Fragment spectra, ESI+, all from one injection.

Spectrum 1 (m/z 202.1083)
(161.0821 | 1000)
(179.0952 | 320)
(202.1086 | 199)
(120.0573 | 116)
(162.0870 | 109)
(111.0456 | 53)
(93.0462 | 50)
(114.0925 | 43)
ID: Composition C10H12N5+; not identified further. This scan alone may not settle the call. Retention 279 s.
Assigned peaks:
93.0462 C5H5N2+
161.0821 C8H9N4+ (C2H3N lost)
202.1086 C10H12N5+ (precursor)

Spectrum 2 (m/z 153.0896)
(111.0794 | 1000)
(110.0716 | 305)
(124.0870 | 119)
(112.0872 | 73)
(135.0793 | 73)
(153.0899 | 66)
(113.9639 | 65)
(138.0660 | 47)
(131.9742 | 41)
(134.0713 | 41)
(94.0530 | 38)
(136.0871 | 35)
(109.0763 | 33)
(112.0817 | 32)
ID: Mass differences fit C2H2O to 111.0794. Fragments with one fitting formula: 124.0870 C6H10N3+. Retention 269 s.

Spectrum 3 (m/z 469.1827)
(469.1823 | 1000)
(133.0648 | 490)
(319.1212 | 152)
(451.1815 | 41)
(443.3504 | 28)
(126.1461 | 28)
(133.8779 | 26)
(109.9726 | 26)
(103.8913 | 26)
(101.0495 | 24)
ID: Ion formula probably C24H30NaO8+. This scan alone may not settle the call. Retention 275 s.
Assigned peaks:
133.0648 C9H9O+
469.1823 C24H30NaO8+ (precursor)
Structure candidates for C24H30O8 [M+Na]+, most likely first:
CC=Cc1cc(OC)c(OC(C)C(OC(C)=O)c2cc(OC)c(O)c(OC)c2)c(OC)c1: 0.10
none of these: 0.90

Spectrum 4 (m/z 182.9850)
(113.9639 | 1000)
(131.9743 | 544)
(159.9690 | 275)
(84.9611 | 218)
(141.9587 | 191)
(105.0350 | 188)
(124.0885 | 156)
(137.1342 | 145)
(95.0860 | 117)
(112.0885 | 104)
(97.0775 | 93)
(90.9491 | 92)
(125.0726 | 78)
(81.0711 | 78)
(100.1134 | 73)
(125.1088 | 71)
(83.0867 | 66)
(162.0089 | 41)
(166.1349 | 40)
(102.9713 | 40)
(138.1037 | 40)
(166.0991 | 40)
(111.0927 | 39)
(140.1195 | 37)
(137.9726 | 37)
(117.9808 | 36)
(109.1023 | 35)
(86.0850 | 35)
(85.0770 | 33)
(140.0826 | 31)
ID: Reads as inorganic or metal-containing ion. Retention 281 s.

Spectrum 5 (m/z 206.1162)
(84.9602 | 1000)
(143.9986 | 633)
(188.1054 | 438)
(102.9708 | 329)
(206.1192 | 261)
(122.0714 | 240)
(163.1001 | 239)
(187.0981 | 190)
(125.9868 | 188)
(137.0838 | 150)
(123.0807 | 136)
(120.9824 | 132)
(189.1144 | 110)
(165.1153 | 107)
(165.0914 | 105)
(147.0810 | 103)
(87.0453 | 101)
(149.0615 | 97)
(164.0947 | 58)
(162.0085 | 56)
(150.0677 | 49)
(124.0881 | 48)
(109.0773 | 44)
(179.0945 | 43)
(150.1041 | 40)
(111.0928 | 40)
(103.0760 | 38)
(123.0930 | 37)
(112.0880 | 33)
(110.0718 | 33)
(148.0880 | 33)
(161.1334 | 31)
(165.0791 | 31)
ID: Mass differences fit H2O to 188.1054. Fragments with one fitting formula: 87.0453 C4H7O2+. Retention 271 s.

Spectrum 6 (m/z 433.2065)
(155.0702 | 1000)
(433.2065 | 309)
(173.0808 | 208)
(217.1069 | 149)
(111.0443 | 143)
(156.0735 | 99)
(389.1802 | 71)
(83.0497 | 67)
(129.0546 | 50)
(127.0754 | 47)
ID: Tentatively 1,4,7,14,17,20-hexaoxacyclohexacosane-8,13,21,26-tetrone, O=C1CCCCC(=O)OCCOCCOC(=O)CCCCC(=O)OCCOCCO1 (C20H32O10, [M+H]+). Likely class: Carboxylic acids and derivatives. Retention 279 s.
Assigned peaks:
83.0497 C5H7O+
111.0443 C6H7O2+
127.0754 C7H11O2+
129.0546 C6H9O3+
155.0702 C8H11O3+
173.0808 C8H13O4+
217.1069 C10H17O5+
389.1802 C18H29O9+ (C2H4O lost)
433.2065 C20H33O10+ (precursor)
Structure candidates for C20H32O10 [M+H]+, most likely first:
1,4,7,14,17,20-hexaoxacyclohexacosane-8,13,21,26-tetrone, O=C1CCCCC(=O)OCCOCCOC(=O)CCCCC(=O)OCCOCCO1: 0.67
none of these: 0.33

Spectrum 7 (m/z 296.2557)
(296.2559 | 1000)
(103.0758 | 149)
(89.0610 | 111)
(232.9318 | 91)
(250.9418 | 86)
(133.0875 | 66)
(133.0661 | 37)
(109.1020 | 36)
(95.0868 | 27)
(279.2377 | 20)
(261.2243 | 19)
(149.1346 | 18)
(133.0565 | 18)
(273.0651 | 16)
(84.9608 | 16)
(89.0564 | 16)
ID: Ion formula probably C16H35NNaO2+. Another ion of the same compound would help confirm this. Retention 282 s.
Assigned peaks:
95.0868 C7H11+
103.0758 C5H11O2+
109.1020 C8H13+
296.2559 C16H35NNaO2+ (precursor)

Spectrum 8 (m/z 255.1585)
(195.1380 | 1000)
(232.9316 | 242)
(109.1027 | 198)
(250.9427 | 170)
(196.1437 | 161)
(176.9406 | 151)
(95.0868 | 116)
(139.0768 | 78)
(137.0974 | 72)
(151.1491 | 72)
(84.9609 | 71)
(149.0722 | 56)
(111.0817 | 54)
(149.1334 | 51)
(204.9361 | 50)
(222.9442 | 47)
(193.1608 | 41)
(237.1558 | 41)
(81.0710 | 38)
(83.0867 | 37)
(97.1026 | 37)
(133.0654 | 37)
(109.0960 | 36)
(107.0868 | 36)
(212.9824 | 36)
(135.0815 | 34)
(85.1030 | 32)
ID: Likely formula C14H22O4 ([M+H]+, ion C14H23O4+). Retention 276 s.
Assigned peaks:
95.0868 C7H11+
111.0817 C7H11O+
137.0974 C9H13O+
139.0768 C8H11O2+
149.1334 C11H17+
151.1491 C11H19+
193.1608 C13H21O+ (CH2O3 lost)
195.1380 C12H19O2+ (C2H4O2 lost)

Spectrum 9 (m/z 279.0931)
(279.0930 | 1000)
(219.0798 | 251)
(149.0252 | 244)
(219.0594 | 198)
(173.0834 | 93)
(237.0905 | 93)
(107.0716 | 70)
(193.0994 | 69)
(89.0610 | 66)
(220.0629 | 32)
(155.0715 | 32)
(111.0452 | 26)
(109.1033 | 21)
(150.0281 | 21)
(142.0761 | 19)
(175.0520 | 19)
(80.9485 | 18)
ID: Ion formula probably C18H16OP+. Retention 274 s.

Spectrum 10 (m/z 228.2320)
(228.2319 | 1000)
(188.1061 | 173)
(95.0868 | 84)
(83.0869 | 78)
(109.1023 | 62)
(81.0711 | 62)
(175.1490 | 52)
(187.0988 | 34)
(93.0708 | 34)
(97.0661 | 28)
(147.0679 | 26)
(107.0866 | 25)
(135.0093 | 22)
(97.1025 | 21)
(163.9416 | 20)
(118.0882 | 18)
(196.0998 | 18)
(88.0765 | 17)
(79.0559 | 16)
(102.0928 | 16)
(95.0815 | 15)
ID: Ion formula probably C14H30NO+. Retention 282 s.
Assigned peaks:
81.0711 C6H9+
83.0869 C6H11+
88.0765 C4H10NO+
93.0708 C7H9+
95.0868 C7H11+
97.0661 C6H9O+
97.1025 C7H13+
102.0928 C5H12NO+
107.0866 C8H11+
109.1023 C8H13+
228.2319 C14H30NO+ (precursor)

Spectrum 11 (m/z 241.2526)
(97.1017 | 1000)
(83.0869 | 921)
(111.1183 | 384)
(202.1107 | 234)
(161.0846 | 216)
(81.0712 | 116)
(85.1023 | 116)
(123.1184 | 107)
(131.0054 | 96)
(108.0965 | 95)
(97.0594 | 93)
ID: Composition C16H33O+; not identified further. Retention 284 s.
Assigned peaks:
81.0712 C6H9+
83.0869 C6H11+
85.1023 C6H13+
97.1017 C7H13+
111.1183 C8H15+
123.1184 C9H15+

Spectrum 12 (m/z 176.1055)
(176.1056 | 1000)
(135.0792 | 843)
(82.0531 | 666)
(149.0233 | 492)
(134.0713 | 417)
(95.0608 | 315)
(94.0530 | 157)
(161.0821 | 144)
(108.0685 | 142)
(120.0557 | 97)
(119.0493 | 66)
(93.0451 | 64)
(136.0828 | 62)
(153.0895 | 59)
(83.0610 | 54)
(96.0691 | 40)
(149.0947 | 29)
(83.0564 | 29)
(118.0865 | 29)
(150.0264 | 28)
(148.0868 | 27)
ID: Fragments with one fitting formula: 134.0713 C7H8N3+, 120.0557 C6H6N3+, 83.0610 C4H7N2+. Retention 283 s.

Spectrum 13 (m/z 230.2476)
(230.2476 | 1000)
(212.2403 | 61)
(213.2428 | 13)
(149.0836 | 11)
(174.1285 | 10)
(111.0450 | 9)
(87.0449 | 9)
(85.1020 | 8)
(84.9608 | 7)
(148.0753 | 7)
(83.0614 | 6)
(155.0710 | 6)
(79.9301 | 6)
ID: Composition C14H32NO+; not identified further. Retention 285 s.

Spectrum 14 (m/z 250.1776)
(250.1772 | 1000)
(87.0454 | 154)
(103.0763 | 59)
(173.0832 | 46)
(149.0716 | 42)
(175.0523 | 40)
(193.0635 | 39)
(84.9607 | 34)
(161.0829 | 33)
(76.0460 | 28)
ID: Composition C13H25NNaO2+; not identified further. Another ion of the same compound would help confirm this. Retention 268 s.

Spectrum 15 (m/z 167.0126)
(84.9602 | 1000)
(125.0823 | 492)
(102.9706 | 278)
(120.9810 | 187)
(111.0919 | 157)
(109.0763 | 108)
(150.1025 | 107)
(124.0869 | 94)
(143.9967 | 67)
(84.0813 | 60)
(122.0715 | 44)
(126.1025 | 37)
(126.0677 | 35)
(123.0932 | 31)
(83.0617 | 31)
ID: Reads as inorganic or metal-containing ion. This scan alone may not settle the call. Retention 283 s.

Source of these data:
Organism: Homo sapiens
Instrument: Q Exactive
Study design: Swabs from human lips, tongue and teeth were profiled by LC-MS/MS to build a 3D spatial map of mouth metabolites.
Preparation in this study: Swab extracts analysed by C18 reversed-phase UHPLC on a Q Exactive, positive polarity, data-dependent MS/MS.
Material: mouth swab
Method: C18 RP-UHPLC, Q Exactive, positive mode
Title: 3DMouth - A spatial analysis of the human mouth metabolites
Tags: Human, Swab, Mouth, Teeth
